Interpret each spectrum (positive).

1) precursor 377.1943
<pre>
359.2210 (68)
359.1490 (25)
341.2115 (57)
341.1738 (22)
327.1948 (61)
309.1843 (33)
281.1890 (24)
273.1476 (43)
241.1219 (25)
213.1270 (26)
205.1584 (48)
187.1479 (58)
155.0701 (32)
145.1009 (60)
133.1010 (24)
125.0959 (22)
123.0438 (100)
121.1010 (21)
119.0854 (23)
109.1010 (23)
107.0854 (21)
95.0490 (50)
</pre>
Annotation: Likely formula C21H28O6 ([M+H]+, ion C21H29O6+). (p = 0.78). Eluted at 3.9 min.
Fragment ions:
- 341.1738 C21H25O4+ loss of 2 H2O
- 281.1890 C20H25O+ loss of CH4O5
- 273.1476 C17H21O3+
- 241.1219 C16H17O2+
- 213.1270 C15H17O+
- 205.1584 C14H21O+
- 187.1479 C14H19+
- 155.0701 C8H11O3+
- 145.1009 C11H13+
- 133.1010 C10H13+
- 125.0959 C8H13O+
- 123.0438 C7H7O2+
- 119.0854 C9H11+
- 109.1010 C8H13+
- 107.0854 C8H11+
- 95.0490 C6H7O+

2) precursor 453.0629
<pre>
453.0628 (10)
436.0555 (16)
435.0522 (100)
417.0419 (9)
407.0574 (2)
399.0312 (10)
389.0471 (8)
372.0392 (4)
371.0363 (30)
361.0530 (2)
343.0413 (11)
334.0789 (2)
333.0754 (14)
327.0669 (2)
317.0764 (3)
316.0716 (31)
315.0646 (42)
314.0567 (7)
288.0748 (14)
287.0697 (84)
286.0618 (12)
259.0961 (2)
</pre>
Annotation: Likely formula C23H16O8S ([M+H]+, ion C23H17O8S+). (p = 0.78). Eluted at 3.9 min.
Fragment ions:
- 453.0628 C23H17O8S+ (precursor)
- 435.0522 C23H15O7S+ loss of H2O
- 417.0419 C23H13O6S+ loss of 2 H2O
- 389.0471 C22H13O5S+ loss of CH2O2 + H2O
- 343.0413 C21H11O3S+
- 333.0754 C20H13O5+
- 316.0716 C20H12O4+•
- 315.0646 C20H11O4+
- 287.0697 C19H11O3+
- 286.0618 C19H10O3+•

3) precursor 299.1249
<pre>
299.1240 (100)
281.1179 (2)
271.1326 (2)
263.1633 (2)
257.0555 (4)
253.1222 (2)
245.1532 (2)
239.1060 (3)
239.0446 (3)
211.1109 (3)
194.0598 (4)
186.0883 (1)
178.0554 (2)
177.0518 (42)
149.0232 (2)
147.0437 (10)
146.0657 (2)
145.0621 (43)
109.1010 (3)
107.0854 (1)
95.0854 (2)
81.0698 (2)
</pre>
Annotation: Likely formula C16H20O4 ([M+Na]+, ion C16H20NaO4+). (p = 0.80). Eluted at 4.0 min.
Fragment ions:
- 299.1240 C16H20NaO4+ (precursor)
- 239.1060 C16H15O2+ loss of H5NaO2
- 211.1109 C15H15O+ loss of CH5NaO3
- 177.0518 C8H10NaO3+
- 149.0232 C8H5O3+
- 147.0437 C9H7O2+
- 145.0621 C8H10NaO+
- 109.1010 C8H13+
- 95.0854 C7H11+
- 81.0698 C6H9+

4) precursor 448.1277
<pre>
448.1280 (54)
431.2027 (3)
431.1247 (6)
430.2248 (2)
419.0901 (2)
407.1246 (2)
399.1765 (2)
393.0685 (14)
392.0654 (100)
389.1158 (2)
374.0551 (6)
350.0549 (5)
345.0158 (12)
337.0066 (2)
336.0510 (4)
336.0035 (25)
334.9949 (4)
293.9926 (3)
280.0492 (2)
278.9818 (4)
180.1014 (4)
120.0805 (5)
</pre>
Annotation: Likely metal adduct ion. (p = 0.50). Eluted at 4.0 min.

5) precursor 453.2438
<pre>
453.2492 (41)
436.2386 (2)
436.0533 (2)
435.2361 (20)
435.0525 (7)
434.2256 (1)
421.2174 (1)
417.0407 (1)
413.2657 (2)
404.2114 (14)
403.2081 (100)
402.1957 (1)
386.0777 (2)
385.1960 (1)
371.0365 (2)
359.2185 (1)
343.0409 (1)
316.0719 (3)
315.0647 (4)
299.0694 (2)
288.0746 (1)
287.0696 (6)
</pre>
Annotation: Best ion formula, uncertain: C22H38NaO8+. (p = 0.51). Eluted at 4.0 min.

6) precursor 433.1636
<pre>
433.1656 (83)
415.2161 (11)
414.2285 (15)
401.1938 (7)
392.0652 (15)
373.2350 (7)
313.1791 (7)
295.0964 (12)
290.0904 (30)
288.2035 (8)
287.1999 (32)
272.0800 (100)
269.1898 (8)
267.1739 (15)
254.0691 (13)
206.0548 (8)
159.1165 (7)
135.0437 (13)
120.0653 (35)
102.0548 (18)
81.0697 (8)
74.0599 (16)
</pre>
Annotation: By mass alone: 159.1165 C12H15+, 120.0653 C4H10NO3+, 102.0548 C4H8NO2+, 81.0697 C6H9+, 74.0599 C3H8NO+. Eluted at 4.0 min.

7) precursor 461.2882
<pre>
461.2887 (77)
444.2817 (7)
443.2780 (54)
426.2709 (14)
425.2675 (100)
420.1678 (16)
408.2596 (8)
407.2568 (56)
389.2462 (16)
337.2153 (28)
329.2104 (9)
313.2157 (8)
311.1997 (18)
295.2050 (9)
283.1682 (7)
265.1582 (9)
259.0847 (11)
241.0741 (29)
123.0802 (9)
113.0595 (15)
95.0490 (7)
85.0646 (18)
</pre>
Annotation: Likely formula C27H40O6 ([M+H]+, ion C27H41O6+). Likely class: Steroids and steroid derivatives. (p = 0.77). Eluted at 4.0 min.
Fragment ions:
- 461.2887 C27H41O6+ (precursor)
- 443.2780 C27H39O5+ loss of H2O
- 425.2675 C27H37O4+ loss of 2 H2O
- 407.2568 C27H35O3+ loss of 3 H2O
- 389.2462 C27H33O2+ loss of H8O4
- 329.2104 C21H29O3+
- 313.2157 C21H29O2+
- 311.1997 C21H27O2+
- 295.2050 C21H27O+
- 283.1682 C19H23O2+
- 123.0802 C8H11O+
- 113.0595 C6H9O2+
- 95.0490 C6H7O+
- 85.0646 C5H9O+

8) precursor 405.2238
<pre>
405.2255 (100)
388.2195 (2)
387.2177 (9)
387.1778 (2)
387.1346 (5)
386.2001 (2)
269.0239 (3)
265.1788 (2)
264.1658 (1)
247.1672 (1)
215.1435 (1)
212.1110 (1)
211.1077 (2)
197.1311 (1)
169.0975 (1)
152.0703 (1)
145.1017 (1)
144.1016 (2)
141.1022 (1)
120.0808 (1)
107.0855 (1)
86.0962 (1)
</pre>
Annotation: By mass alone: 169.0975 C8H13N2O2+, 152.0703 C8H10NO2+, 144.1016 C7H14NO2+, 141.1022 C7H13N2O+, 120.0808 C8H10N+, 107.0855 C8H11+, 86.0962 C5H12N+. Eluted at 4.0 min.

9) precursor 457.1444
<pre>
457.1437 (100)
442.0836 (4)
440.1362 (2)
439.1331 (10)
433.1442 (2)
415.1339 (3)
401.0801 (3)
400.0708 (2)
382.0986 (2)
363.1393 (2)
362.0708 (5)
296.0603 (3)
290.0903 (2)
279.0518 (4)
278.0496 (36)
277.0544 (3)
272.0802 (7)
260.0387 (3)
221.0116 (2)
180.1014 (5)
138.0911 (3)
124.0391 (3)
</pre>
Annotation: Mass differences fit H2O to 439.1331. By mass alone: 138.0911 C8H12NO+, 124.0391 C6H6NO2+. Eluted at 4.0 min.

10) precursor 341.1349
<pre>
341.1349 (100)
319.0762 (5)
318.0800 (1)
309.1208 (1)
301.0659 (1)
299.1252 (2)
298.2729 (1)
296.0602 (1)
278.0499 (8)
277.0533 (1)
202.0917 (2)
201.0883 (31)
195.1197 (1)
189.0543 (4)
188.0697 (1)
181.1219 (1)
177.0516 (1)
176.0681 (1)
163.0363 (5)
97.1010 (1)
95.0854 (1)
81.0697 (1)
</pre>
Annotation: Likely formula C18H22O5 ([M+Na]+, ion C18H22NaO5+). Another ion of the same compound would help confirm this. (p = 0.84). Eluted at 4.0 min.
Fragment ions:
- 341.1349 C18H22NaO5+ (precursor)
- 299.1252 C16H20NaO4+ loss of C2H2O
- 201.0883 C11H14NaO2+
- 189.0543 C11H9O3+
- 163.0363 C7H8NaO3+

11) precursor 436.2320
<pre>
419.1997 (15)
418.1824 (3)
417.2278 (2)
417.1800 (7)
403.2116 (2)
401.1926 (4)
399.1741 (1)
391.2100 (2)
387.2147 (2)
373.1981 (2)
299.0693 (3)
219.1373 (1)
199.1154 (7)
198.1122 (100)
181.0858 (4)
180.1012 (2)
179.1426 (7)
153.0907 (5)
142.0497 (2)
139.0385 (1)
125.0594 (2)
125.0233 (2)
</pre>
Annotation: Formula candidates: C23H34NO7+, score 0.50. Under C23H34NO7+: peaks explained: 198.1122 C10H16NO3+, 179.1426 C12H19O+, 153.0907 C9H13O2+. Eluted at 4.0 min.

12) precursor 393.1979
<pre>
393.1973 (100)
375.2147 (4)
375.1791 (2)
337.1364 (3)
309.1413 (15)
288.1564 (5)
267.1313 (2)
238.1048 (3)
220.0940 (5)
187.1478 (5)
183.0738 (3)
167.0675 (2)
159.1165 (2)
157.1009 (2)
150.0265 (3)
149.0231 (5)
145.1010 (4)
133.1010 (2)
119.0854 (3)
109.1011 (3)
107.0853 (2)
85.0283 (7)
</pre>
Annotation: Likely formula C18H30N2O6 ([M+Na]+, ion C18H30N2NaO6+). A better scan would help confirm this. (p = 0.72). Eluted at 4.0 min.
Fragment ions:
- 393.1973 C18H30N2NaO6+ (precursor)
- 337.1364 C14H22N2NaO6+ loss of C4H8
- 309.1413 C13H22N2NaO5+ loss of C5H8O
- 288.1564 C15H23NNaO3+
- 267.1313 C11H20N2NaO4+
- 238.1048 C10H17NNaO4+
- 220.0940 C10H15NNaO3+
- 187.1478 C14H19+
- 183.0738 C6H12N2NaO3+
- 167.0675 C7H12NaO3+
- 159.1165 C12H15+
- 157.1009 C12H13+
- 149.0231 C8H5O3+
- 145.1010 C11H13+
- 133.1010 C10H13+
- 119.0854 C9H11+
- 109.1011 C8H13+
- 107.0853 C8H11+
- 85.0283 C4H5O2+
Candidates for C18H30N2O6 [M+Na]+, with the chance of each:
- CC(C)OCCOCc1ccc(OCC(O)CN(N=O)C(C)C)cc1O (in silico) 0.06
- CC(C)OCCOCc1ccc(OCC(O)CN(N=O)C(C)C)c(O)c1 (in silico) 0.03
- CC(CO)OCCOCc1ccc(OCC(O)CN(N=O)C(C)C)cc1 (in silico) 0.03
- not listed 0.88

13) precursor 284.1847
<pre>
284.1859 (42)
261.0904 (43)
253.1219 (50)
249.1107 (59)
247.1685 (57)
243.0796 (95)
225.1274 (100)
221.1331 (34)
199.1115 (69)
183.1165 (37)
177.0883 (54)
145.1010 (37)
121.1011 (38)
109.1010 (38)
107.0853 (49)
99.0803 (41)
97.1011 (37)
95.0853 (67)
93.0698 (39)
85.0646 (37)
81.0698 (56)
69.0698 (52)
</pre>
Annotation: Composition C15H26NO4+; not identified further. (p = 0.96). Eluted at 4.1 min.
Fragment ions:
- 284.1859 C15H26NO4+ (precursor)
- 199.1115 C14H15O+ loss of CH11NO3
- 183.1165 C14H15+
- 145.1010 C11H13+
- 109.1010 C8H13+
- 107.0853 C8H11+
- 99.0803 C6H11O+
- 97.1011 C7H13+
- 95.0853 C7H11+
- 93.0698 C7H9+
- 85.0646 C5H9O+
- 81.0698 C6H9+
- 69.0698 C5H9+

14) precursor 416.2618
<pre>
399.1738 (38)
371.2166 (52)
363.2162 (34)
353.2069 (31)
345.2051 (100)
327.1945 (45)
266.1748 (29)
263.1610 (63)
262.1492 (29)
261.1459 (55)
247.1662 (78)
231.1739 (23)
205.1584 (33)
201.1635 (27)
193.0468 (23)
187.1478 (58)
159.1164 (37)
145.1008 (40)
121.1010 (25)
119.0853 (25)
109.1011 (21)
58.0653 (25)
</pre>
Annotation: Best ion formula, uncertain: C21H38NO7+. (p = 0.81). Eluted at 4.1 min.
Fragment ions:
- 363.2162 C21H31O5+ loss of 2 H2O + NH3
- 345.2051 C21H29O4+ loss of H9NO3
- 327.1945 C21H27O3+ loss of H11NO4
- 266.1748 C15H24NO3+
- 205.1584 C14H21O+
- 201.1635 C15H21+
- 187.1478 C14H19+
- 159.1164 C12H15+
- 145.1008 C11H13+
- 119.0853 C9H11+
- 109.1011 C8H13+

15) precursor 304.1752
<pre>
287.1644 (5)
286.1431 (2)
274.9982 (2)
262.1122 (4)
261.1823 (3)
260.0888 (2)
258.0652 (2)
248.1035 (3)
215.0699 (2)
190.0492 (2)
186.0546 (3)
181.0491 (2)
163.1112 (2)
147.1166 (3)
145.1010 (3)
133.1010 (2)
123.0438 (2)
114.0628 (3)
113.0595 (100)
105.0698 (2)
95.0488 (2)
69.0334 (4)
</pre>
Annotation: Likely formula C14H22O6 ([M+NH4]+, ion C14H26NO6+). Likely class: Carboxylic acids and derivatives. (p = 0.88). Eluted at 4.1 min.
Fragment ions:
- 113.0595 C6H9O2+
Candidates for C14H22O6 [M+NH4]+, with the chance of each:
- C=C(C)C(=O)OCCOCCOCCOC(=O)C(=C)C 0.60
- not listed 0.40

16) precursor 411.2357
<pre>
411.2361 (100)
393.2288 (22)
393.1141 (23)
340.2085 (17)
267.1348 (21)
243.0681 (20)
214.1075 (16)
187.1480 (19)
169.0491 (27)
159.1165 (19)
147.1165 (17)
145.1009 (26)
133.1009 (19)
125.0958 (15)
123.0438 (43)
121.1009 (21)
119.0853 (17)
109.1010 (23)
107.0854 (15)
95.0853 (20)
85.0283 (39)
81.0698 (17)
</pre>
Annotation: By mass alone: 169.0491 C8H9O4+, 159.1165 C12H15+, 147.1165 C11H15+, 145.1009 C11H13+, 133.1009 C10H13+, 125.0958 C8H13O+, 123.0438 C7H7O2+, 119.0853 C9H11+, 109.1010 C8H13+, 107.0854 C8H11+, 95.0853 C7H11+, 85.0283 C4H5O2+, 81.0698 C6H9+. Eluted at 4.1 min.

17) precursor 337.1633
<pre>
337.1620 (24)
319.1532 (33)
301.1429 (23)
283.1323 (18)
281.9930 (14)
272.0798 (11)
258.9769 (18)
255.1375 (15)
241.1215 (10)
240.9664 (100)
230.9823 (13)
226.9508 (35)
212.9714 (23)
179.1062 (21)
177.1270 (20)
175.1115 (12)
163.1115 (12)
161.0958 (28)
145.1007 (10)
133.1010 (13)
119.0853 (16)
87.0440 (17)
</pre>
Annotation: Likely formula C18H24O6 ([M+H]+, ion C18H25O6+). (p = 0.72). Eluted at 4.1 min.
Fragment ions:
- 337.1620 C18H25O6+ (precursor)
- 319.1532 C18H23O5+ loss of H2O
- 301.1429 C18H21O4+ loss of 2 H2O
- 283.1323 C18H19O3+ loss of 3 H2O
- 255.1375 C17H19O2+ loss of CH6O4
- 241.1215 C16H17O2+ loss of C2H8O4
- 179.1062 C11H15O2+
- 177.1270 C12H17O+
- 175.1115 C12H15O+
- 163.1115 C11H15O+
- 161.0958 C11H13O+
- 145.1007 C11H13+
- 133.1010 C10H13+
- 119.0853 C9H11+
- 87.0440 C4H7O2+
Candidates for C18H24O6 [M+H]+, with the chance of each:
- Dihydrotetrodecamycin, CC1OC(=O)C2=C1OC1C(O)C3(O)CCCCC3C(C)(C2=O)C1C 0.05
- CC(CCC(=O)O)C1=CCC2(C)OC3=C(CC12)C(=O)C(O)CC3O (in silico) 0.03
- not listed 0.92

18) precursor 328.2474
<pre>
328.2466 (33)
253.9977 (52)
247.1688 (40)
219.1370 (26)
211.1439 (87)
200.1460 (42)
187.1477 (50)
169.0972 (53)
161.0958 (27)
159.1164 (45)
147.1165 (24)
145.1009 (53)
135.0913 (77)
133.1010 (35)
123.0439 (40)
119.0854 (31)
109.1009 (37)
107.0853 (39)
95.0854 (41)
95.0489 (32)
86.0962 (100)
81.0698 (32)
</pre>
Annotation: Best ion formula, uncertain: C18H34NO4+. (p = 0.81). Eluted at 4.1 min.
Fragment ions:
- 328.2466 C18H34NO4+ (precursor)
- 247.1688 C16H23O2+ loss of C2H11NO2
- 161.0958 C11H13O+
- 159.1164 C12H15+
- 147.1165 C11H15+
- 145.1009 C11H13+
- 133.1010 C10H13+
- 123.0439 C7H7O2+
- 119.0854 C9H11+
- 109.1009 C8H13+
- 107.0853 C8H11+
- 95.0854 C7H11+
- 95.0489 C6H7O+
- 81.0698 C6H9+

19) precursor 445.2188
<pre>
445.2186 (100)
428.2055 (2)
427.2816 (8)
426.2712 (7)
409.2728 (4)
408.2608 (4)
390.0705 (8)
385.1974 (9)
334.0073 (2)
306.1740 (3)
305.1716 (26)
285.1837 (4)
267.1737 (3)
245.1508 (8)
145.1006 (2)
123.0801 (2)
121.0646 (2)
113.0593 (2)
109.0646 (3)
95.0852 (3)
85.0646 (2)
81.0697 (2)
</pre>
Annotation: Best ion formula, uncertain: C23H34NaO7+. (p = 0.89). Eluted at 4.1 min.
Fragment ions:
- 445.2186 C23H34NaO7+ (precursor)
- 385.1974 C21H30NaO5+ loss of C2H4O2
- 305.1716 C16H26NaO4+
- 285.1837 C19H25O2+
- 267.1737 C19H23O+
- 245.1508 C14H22NaO2+
- 145.1006 C11H13+
- 123.0801 C8H11O+
- 121.0646 C8H9O+
- 113.0593 C6H9O2+
- 109.0646 C7H9O+
- 95.0852 C7H11+
- 85.0646 C5H9O+
- 81.0697 C6H9+

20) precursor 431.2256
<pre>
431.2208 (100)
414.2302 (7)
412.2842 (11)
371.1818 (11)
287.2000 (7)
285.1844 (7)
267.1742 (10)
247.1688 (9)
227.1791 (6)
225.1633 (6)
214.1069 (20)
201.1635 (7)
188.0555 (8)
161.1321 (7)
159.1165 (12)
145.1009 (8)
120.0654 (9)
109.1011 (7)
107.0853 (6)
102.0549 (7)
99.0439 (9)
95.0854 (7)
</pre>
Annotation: By mass alone: 161.1321 C12H17+, 159.1165 C12H15+, 145.1009 C11H13+, 120.0654 C4H10NO3+, 109.1011 C8H13+, 107.0853 C8H11+, 102.0549 C4H8NO2+, 99.0439 C5H7O2+, 95.0854 C7H11+. Eluted at 4.1 min.

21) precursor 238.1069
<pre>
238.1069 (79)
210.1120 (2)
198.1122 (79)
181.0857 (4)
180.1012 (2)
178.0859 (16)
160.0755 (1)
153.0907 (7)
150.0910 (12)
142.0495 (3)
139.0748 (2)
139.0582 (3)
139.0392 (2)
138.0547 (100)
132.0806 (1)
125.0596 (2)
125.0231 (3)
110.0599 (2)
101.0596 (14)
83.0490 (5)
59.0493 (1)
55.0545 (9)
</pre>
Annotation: Likely formula C12H16NO4 ([M]+, ion C12H16NO4+). (p = 0.79). Eluted at 4.1 min.
Fragment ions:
- 238.1069 C12H16NO4+ (precursor)
- 181.0857 C10H13O3+ loss of C2H3NO
- 178.0859 C10H12NO2+ loss of C2H4O2
- 153.0907 C9H13O2+ loss of C3H3NO2
- 150.0910 C9H12NO+ loss of C3H4O3
- 138.0547 C7H8NO2+
- 101.0596 C5H9O2+
- 83.0490 C5H7O+
- 55.0545 C4H7+
Candidates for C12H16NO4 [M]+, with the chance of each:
- COC(=O)c1ccc[n+](CCCCC(=O)O)c1 (in silico) 0.12
- not listed 0.88

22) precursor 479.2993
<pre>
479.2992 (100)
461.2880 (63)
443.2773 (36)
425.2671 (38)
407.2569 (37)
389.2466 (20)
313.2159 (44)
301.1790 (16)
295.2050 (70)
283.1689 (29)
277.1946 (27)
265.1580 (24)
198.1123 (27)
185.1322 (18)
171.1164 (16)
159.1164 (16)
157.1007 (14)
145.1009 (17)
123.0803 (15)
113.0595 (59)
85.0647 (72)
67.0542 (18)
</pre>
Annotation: Likely formula C27H42O7 ([M+H]+, ion C27H43O7+). (p = 0.85). Eluted at 4.1 min.
Fragment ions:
- 479.2992 C27H43O7+ (precursor)
- 461.2880 C27H41O6+ loss of H2O
- 443.2773 C27H39O5+ loss of 2 H2O
- 425.2671 C27H37O4+ loss of 3 H2O
- 407.2569 C27H35O3+ loss of H8O4
- 389.2466 C27H33O2+ loss of H10O5
- 313.2159 C21H29O2+
- 301.1790 C19H25O3+
- 185.1322 C14H17+
- 171.1164 C13H15+
- 159.1164 C12H15+
- 157.1007 C12H13+
- 145.1009 C11H13+
- 123.0803 C8H11O+
- 113.0595 C6H9O2+
- 85.0647 C5H9O+
- 67.0542 C5H7+

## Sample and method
Source: Alternaria
Mass spectrometer: Q Exactive
Preparation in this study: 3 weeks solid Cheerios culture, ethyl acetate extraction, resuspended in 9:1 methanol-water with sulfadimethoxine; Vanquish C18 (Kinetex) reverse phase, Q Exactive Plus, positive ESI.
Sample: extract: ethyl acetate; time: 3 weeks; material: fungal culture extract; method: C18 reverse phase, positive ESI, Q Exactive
Study: Chemical and Genetic Fungal Diversity
